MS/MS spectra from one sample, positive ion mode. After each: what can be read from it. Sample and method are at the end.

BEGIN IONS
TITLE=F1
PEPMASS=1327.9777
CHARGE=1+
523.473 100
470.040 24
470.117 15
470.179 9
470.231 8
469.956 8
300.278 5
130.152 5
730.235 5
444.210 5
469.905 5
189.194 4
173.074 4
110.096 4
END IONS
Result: Composition C70H141N2O16P2+; not identified further. This ion alone may not settle the call. Much of the strong signal is not assigned to this ion. Observed at 87.1 min.

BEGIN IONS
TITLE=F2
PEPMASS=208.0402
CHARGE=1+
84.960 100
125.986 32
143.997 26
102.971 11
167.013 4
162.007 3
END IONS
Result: Reads as calcium adduct ion (CaC7H10N3O2+). Observed at 88.5 min.

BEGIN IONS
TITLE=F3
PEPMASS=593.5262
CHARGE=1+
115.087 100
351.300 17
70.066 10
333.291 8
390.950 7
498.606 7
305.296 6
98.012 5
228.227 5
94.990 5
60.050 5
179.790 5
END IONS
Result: Formula candidates: C36H69N2O4+ (score 0.52, explains 58%). Top candidate: [M+H]+ of C36H68N2O4. Assuming C36H69N2O4+: peaks explained: 351.300 C21H39N2O2+, 333.291 C21H37N2O+, 305.296 C20H37N2+, 115.087 C5H11N2O+, 70.066 C4H8N+. Observed at 87.8 min.

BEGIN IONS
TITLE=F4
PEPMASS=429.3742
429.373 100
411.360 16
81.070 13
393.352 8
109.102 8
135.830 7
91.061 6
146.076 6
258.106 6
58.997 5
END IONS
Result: Ion formula probably C29H49O2+. Observed at 82.5 min.

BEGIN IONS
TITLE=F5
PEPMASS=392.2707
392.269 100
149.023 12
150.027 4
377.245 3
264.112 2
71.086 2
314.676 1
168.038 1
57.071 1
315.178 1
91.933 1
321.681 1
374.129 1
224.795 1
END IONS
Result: Unknown. Observed at 81.8 min.

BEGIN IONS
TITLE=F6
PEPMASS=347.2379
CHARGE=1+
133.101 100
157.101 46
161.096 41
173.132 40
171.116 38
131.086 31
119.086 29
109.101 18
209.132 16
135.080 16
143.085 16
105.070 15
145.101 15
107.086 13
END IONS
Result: Formula candidates: C25H31O+ (score 0.89, explains 100%). Assuming C25H31O+: fragment formulas: 209.132 C16H17+, 173.132 C13H17+, 171.116 C13H15+, 161.096 C11H13O+, 157.101 C12H13+, 145.101 C11H13+, 143.085 C11H11+, 135.080 C9H11O+, 133.101 C10H13+, 131.086 C10H11+, 119.086 C9H11+, 109.101 C8H13+, 107.086 C8H11+, 105.070 C8H9+. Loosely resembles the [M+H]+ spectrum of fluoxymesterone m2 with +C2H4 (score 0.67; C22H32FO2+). Observed at 80.7 min.

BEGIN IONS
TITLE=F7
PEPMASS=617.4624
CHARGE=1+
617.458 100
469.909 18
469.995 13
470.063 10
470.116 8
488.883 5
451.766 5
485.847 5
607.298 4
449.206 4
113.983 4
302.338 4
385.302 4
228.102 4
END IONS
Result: Ion formula probably C32H66NaO9+. This ion alone may not settle the call. Observed at 81.0 min.

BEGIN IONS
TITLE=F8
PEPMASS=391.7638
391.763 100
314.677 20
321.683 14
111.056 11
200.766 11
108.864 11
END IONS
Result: Reads as inorganic or metal-containing ion. Observed at 83.2 min.

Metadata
Species: Streptomyces coelicolor
Mass spectrometer: Diones UltiMate 3000
Preparation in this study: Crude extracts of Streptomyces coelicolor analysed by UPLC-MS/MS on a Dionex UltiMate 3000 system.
Dataset: Streptomyces data August 2019
